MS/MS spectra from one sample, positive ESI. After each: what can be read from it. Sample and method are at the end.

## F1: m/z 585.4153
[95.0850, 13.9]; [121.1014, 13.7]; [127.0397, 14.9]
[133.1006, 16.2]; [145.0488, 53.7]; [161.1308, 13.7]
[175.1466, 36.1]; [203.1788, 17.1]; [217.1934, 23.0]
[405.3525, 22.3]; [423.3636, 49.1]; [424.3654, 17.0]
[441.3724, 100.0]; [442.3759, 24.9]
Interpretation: Best ion formula, uncertain: C36H57O6+. Observed at 558 s.
Fragment ions: 441.3724: C30H49O2+; 423.3636: C30H47O+; 405.3525: C30H45+; 203.1788: C15H23+; 145.0488: C6H9O4+; 133.1006: C10H13+; 127.0397: C6H7O3+; 121.1014: C9H13+; 95.0850: C7H11+

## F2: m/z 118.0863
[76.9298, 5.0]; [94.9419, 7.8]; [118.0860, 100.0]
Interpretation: Best ion formula, uncertain: C5H12NO2+. Observed at 560 s.

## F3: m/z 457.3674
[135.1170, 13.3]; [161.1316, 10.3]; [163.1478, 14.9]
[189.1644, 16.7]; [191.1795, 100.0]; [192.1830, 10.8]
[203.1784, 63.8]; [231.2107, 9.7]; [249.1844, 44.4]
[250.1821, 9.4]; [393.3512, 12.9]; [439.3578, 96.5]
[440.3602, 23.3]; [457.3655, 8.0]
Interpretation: [M+H]+ of C30H48O3; a weak lead is Oleanolic acid, CC1(C)CCC2(C(=O)O)CCC3(C)C(=CCC4C5(C)CCC(O)C(C)(C)C5CCC43C)C2C1 or something close to it. Likely class: Prenol lipids. Observed at 555 s.
Fragment ions: 457.3655: precursor; 439.3578: C30H47O2+; 393.3512: C29H45+; 249.1844: C16H25O2+; 231.2107: C17H27+; 203.1784: C15H23+; 191.1795: C14H23+; 189.1644: C14H21+; 163.1478: C12H19+; 161.1316: C12H17+; 135.1170: C10H15+
Structure candidates for C30H48O3 [M+H]+, most likely first: Oleanolic acid, CC1(C)CCC2(C(=O)O)CCC3(C)C(=CCC4C5(C)CCC(O)C(C)(C)C5CCC43C)C2C1: 20%; Ursolic acid, CC1CCC2(C(=O)O)CCC3(C)C(=CCC4C5(C)CCC(O)C(C)(C)C5CCC43C)C2C1C: 12%; Katonic acid, CC1(C(=O)O)CCC2(C)CCC3(C)C(=CCC4C5(C)CCC(O)C(C)(C)C5CCC43C)C2C1: 7%; Ursolic acid (Malol), CC1CC(C(=O)O)C2CCC3(C)C(=CCC4C5(C)CCC(O)C(C)(C)C5CCC43C)C2C1C: 5%; Oleanolic Acid (Caryophyllin), CC1(C)CC(C(=O)O)C2CCC3(C)C(=CCC4C5(C)CCC(O)C(C)(C)C5CCC43C)C2C1: 5%; not listed: 51%

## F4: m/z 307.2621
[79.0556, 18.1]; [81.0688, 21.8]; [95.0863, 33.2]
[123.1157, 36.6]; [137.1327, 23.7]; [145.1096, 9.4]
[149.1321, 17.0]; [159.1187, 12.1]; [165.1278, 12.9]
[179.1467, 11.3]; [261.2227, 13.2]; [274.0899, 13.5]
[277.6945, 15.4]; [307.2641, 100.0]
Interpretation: Best ion formula, uncertain: C20H35O2+. Observed at 568 s.

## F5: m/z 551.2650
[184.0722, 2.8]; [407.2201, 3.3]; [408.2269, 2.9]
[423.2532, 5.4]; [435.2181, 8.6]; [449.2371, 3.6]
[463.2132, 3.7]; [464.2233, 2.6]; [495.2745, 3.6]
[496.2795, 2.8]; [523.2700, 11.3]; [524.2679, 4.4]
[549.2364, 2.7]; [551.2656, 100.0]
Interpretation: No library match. No confident formula. Losses from the precursor: CO to 523.2700. Observed at 569 s.

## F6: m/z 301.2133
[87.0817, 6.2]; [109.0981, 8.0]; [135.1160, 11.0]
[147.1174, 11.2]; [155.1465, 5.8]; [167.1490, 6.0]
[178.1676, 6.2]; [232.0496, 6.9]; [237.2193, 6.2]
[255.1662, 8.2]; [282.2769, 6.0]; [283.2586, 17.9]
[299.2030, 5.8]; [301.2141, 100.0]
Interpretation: Best ion formula, uncertain: C18H30NaO2+. Observed at 555 s.

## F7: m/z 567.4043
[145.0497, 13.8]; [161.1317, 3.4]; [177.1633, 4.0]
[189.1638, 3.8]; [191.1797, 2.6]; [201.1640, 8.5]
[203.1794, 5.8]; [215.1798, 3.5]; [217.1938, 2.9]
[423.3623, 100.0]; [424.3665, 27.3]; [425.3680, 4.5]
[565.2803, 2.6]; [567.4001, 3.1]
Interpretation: Best ion formula, uncertain: C36H55O5+. Observed at 558 s.
Fragment ions: 567.4001: precursor; 423.3623: C30H47O+; 203.1794: C15H23+; 201.1640: C15H21+; 177.1633: C13H21+; 145.0497: C6H9O4+
Structure candidates for C36H56O6 [M+H-H2O]+, most likely first: CC1=C(O)C(=O)CC(OC2CC(C)(C)CC3C4=CCC5C6(C)CCC(O)C(C)(CO)C6CCC5(C)C4(C)CCC23C)O1: 14%; not listed: 86%

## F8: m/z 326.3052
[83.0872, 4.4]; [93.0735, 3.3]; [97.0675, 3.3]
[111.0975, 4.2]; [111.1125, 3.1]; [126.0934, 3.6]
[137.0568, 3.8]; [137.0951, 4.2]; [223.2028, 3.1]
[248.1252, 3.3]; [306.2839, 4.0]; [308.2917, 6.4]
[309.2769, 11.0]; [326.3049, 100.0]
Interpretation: Composition C20H40NO2+; not identified further. Observed at 553 s.

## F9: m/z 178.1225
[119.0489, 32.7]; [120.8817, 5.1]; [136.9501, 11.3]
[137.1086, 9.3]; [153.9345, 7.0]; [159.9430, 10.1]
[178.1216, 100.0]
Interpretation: Composition C11H16NO+; not identified further. Observed at 564 s.

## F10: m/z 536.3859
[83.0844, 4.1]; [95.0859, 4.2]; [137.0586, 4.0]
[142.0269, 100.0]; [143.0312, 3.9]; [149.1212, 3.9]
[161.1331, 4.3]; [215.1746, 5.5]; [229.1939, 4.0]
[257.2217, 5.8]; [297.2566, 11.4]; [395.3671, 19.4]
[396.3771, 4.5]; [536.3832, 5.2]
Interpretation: Best ion formula, uncertain: C31H55NO4P+. This scan alone may not settle the call. Observed at 558 s.
Fragment ions: 536.3832: precursor; 395.3671: C29H47+; 297.2566: C22H33+; 161.1331: C12H17+; 142.0269: C2H9NO4P+; 95.0859: C7H11+

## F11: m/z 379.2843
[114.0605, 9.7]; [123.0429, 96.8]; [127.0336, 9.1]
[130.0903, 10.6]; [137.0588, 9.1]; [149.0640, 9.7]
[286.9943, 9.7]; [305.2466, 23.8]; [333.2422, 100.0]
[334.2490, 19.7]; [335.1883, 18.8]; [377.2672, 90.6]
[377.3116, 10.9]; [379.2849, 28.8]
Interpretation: Composition C23H39O4+; not identified further. This scan alone may not settle the call. Observed at 556 s.

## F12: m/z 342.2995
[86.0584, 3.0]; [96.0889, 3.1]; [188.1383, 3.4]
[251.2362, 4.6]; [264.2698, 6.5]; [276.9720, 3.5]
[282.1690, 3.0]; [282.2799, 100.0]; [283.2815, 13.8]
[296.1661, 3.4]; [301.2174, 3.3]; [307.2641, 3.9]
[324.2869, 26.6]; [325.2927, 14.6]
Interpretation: C20H40NO3+; most likely C20H39NO3 as [M+H]+. No structure assigned. Observed at 555 s.
Fragment ions: 282.2799: C18H36NO+; 251.2362: C17H31O+

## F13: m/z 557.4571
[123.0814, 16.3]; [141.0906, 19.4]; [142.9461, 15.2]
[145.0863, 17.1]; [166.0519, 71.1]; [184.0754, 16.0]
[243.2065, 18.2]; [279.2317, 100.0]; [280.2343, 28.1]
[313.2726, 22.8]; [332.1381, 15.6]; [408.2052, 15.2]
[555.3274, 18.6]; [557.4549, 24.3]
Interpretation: Best ion formula, uncertain: C36H61O4+. Some main peaks are unassigned, so the spectrum may be mixed. Observed at 556 s.

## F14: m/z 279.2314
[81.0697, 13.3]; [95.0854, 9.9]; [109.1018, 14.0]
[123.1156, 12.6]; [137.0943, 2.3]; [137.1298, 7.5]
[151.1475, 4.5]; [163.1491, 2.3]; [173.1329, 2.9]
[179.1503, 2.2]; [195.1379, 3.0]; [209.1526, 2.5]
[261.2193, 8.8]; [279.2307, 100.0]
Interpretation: Composition C18H31O2+; not identified further. This scan alone may not settle the call. Observed at 556 s.

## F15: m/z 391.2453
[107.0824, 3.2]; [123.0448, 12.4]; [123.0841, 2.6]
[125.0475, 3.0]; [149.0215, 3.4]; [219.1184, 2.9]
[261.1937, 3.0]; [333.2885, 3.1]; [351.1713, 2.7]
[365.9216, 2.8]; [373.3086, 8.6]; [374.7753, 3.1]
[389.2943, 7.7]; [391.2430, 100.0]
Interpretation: Best ion formula, uncertain: C21H36NaO5+. Observed at 555 s.

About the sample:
Organism or sample type: Mus musculus
Instrument: maXis
Preparation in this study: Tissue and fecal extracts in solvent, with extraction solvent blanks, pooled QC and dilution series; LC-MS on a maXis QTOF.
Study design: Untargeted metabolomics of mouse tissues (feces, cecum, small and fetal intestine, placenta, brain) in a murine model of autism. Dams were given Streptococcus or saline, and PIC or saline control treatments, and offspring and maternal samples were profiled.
Title: CalTech murine model autism study
Keywords: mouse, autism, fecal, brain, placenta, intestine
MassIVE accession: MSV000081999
